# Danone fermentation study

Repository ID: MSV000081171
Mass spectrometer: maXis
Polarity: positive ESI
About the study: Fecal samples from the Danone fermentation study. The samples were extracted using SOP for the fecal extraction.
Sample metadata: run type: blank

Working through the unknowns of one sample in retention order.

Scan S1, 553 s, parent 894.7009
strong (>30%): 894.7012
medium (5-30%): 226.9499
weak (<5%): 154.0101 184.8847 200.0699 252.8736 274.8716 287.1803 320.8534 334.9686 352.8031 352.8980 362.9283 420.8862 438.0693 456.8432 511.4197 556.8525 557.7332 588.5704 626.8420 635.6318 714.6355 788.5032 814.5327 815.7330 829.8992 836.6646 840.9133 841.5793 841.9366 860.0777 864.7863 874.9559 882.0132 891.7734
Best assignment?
The ion is C50H97NNaO10+. Another ion of the same compound would help confirm this.

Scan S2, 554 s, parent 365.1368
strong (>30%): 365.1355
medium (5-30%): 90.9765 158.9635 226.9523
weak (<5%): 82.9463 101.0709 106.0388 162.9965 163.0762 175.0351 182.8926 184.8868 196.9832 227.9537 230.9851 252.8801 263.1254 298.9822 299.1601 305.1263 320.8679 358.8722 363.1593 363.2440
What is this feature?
Ion formula probably C22H21O5+. Possibly formed in the source.

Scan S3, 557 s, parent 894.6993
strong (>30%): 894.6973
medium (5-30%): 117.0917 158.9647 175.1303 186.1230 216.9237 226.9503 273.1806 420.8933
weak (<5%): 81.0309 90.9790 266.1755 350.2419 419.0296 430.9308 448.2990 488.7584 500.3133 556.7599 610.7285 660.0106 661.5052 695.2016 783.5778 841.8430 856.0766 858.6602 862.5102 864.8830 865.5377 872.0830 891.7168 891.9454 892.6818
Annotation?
Ion formula probably C50H97NNaO10+. Another ion of the same compound would help confirm this.

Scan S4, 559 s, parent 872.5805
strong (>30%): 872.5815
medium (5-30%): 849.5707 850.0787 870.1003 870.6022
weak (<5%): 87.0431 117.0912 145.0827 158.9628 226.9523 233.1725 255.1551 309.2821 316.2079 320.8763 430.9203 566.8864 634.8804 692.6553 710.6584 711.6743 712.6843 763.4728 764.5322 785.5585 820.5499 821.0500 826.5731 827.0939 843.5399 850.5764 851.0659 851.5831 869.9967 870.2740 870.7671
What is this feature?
Mass differences fit CH2O2 to 826.5731. Low-mass fragments fit 117.0912 C6H13O2+, 87.0431 C4H7O2+.

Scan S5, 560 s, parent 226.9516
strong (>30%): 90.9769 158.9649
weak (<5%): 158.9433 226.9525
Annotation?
Likely salt cluster ion: C3HO4F3Na3+. Confidence 0.97.

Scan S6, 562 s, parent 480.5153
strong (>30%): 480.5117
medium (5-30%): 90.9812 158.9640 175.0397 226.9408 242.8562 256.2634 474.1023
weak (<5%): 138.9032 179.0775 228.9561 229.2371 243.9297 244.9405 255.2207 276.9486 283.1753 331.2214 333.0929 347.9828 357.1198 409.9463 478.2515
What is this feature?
Ion formula probably C32H66NO+. A better scan would help confirm this.

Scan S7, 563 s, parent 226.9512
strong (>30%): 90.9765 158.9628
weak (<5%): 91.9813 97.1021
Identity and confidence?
Likely inorganic or metal-containing ion. Confidence 0.80.

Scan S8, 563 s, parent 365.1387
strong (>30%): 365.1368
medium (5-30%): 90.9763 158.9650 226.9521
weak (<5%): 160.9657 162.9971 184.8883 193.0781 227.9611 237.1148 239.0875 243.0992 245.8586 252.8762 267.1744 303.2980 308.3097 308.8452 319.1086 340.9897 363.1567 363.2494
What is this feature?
Ion formula probably C22H21O5+. Possibly formed in the source.

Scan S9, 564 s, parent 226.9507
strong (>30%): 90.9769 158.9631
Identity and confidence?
Likely inorganic or metal-containing ion. Confidence 0.80.

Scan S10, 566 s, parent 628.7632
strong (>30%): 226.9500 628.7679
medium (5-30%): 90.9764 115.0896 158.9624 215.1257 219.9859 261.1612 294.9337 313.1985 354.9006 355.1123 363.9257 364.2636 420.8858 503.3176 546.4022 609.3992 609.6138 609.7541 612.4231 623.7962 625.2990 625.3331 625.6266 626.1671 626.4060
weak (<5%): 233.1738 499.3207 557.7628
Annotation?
Likely inorganic or metal-containing ion. A better scan would help confirm this. Confidence 0.68.

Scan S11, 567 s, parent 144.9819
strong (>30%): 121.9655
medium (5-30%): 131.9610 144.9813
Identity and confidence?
Likely inorganic or metal-containing ion. A better scan would help confirm this. Confidence 0.74.

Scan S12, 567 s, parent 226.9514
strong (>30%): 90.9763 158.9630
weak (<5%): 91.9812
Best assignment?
Likely inorganic or metal-containing ion. Confidence 0.80.

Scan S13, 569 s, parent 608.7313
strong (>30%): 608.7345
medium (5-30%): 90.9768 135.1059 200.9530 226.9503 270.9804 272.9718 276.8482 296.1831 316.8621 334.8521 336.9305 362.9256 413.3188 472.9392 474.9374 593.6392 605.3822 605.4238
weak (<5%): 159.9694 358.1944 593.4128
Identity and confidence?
Likely inorganic or metal-containing ion. Confidence 0.65.

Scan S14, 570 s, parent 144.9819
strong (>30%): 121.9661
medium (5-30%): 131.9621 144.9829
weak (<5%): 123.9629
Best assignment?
Likely inorganic or metal-containing ion. Confidence 0.80.

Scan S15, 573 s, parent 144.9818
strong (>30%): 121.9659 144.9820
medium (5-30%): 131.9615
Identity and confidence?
Likely inorganic or metal-containing ion. Confidence 0.80.

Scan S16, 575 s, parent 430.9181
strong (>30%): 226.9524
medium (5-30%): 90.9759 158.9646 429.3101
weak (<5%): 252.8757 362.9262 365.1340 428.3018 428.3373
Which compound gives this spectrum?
Likely inorganic or metal-containing ion. Confidence 0.80.
